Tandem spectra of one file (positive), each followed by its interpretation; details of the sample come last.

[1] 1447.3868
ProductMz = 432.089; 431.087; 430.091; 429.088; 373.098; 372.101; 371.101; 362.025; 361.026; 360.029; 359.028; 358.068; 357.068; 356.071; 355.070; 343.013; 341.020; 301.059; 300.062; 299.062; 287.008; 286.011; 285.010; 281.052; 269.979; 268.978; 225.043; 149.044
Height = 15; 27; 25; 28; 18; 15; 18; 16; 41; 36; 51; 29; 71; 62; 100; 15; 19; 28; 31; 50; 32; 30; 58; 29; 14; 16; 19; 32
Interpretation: Low-mass fragments fit 149.044 C5H9O5+. RT = 789 s

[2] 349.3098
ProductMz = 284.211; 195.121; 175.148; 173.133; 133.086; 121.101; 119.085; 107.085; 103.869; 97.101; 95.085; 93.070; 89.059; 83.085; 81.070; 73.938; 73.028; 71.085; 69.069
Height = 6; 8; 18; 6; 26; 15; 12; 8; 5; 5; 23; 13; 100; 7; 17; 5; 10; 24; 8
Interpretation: Best ion formula, uncertain: C23H41O2+. RT = 636 s.
Peak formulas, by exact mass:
69.069 C5H9+
71.085 C5H11+
73.028 C3H5O2+
81.070 C6H9+
83.085 C6H11+
93.070 C7H9+
95.085 C7H11+
97.101 C7H13+
107.085 C8H11+
119.085 C9H11+
121.101 C9H13+
173.133 C13H17+
175.148 C13H19+

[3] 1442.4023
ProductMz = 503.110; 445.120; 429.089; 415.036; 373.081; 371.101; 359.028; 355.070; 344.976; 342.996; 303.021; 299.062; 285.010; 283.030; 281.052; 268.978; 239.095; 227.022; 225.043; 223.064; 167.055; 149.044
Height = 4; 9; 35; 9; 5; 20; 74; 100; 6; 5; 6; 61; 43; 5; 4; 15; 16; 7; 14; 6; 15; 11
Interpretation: Likely siloxane background ion. RT = 805 s

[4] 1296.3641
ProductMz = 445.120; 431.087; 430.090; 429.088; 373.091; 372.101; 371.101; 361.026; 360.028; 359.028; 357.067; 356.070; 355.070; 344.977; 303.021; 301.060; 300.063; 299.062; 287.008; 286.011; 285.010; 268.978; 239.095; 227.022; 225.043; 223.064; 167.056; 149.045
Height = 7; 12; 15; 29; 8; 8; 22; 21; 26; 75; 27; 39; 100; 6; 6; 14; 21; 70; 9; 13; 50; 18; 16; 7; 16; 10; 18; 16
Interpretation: Likely siloxane background ion. RT = 707 s

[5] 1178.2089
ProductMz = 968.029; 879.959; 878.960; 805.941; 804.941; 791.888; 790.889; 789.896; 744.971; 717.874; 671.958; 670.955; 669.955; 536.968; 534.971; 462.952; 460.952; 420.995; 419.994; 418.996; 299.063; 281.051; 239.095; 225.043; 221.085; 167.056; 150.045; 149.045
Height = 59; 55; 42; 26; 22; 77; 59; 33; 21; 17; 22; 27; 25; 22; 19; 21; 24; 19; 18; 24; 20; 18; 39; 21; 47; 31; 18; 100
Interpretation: Low-mass fragments fit 167.056 C6H7N4O2+, 149.045 C5H9O5+. RT = 770 s

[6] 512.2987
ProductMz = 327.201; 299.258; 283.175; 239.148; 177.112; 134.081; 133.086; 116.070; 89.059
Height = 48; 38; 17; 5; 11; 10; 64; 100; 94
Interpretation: Candidate ion formulas, none certain: C23H47NO9P+ (score 0.54, explains 92%). If right, neutral C23H46NO9P, [M+H]+. If C23H47NO9P+: assigned ions: 299.258 C18H35O3+, 239.148 C10H23O6+, 177.112 C8H17O4+, 134.081 C5H12NO3+, 133.086 C6H13O3+, 116.070 C5H10NO2+, 89.059 C4H9O2+. RT = 598 s

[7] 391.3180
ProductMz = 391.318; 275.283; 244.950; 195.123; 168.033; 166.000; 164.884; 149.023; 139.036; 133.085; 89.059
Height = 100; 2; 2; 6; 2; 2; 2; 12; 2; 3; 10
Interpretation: Low-mass fragments fit 133.085 C6H13O3+, 89.059 C4H9O2+. RT = 631 s

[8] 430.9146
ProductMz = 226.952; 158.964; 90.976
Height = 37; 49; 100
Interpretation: Probably not a sample metabolite as such: salt cluster ion, C6H6O12Na7+. RT = 839 s

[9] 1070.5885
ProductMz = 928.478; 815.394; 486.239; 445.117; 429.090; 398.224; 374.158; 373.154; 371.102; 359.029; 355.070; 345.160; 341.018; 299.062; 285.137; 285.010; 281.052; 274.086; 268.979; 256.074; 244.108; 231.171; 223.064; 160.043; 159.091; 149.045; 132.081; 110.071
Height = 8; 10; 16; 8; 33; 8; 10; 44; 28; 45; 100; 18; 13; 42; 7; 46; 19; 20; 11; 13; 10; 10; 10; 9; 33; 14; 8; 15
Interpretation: Low-mass fragments fit 159.091 C10H11N2+, 132.081 C9H10N+, 110.071 C5H8N3+. RT = 624 s

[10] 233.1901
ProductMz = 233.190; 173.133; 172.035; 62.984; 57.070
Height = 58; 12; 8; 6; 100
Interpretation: Ion C16H25O+, likely [M+H]+ of C16H24O; structure open. RT = 615 s.
Peak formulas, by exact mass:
57.070 C4H9+
173.133 C13H17+
233.190 C16H25O+ (precursor)

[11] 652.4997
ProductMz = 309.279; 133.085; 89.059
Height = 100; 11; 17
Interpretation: [M+NH4]+ of C34H66O10; a weak lead is CCCCCCCCC=CCCCCCCCC(=O)OCCOCCOCCOCCOCCOCCOCCOCCO or something close to it. Class: Fatty Acyls. RT = 698 s.
Structure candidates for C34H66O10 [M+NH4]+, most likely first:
CCCCCCCCC=CCCCCCCCC(=O)OCCOCCOCCOCCOCCOCCOCCOCCO (0.56)
not listed (0.44)
Peak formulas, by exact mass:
309.279 C20H37O2+

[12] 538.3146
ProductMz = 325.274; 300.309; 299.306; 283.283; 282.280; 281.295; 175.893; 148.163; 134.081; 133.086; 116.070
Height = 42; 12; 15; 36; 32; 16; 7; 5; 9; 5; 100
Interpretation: Ion C25H49NO9P+, likely [M+H]+ of C25H48NO9P; structure open. Class: Glycerophospholipids. RT = 618 s.
Peak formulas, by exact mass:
116.070 C5H10NO2+
133.086 C6H13O3+
134.081 C5H12NO3+
325.274 C20H37O3+

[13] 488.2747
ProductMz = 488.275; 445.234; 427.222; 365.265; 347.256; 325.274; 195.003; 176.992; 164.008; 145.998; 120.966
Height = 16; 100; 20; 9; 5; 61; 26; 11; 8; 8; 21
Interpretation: Composition C22H44NNaO7P+; not identified further. RT = 607 s

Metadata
Sample origin: Amycolatopsis japonicum
Instrument: Orbitrap ID-X
Preparation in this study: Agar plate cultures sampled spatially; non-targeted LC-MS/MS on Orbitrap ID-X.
Run details: setting: agar plate
Data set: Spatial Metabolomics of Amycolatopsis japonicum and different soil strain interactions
